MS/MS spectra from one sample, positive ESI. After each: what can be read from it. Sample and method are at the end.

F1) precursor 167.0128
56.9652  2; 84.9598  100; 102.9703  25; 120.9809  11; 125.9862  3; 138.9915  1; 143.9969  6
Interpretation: Reads as calcium adduct ion (CaC5H7N2O2+). Elutes at 108 s.

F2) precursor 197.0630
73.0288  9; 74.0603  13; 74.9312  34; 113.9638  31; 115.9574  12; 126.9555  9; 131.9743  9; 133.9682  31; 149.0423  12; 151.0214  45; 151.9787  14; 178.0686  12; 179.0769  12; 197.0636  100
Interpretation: Composition C10H13O2S+; not identified further. A better scan would help confirm this. Elutes at 106 s.

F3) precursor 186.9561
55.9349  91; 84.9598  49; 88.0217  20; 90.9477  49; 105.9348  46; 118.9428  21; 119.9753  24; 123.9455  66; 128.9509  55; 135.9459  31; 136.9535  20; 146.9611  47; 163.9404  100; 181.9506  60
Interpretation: Reads as inorganic or metal-containing ion. Elutes at 108 s.

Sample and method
Source given for the study: environmental samples
Acquired on: Q Exactive
Preparation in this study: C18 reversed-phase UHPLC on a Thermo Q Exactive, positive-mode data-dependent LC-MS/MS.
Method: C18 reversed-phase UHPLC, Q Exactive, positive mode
Project: EMP 500 Metabolomics
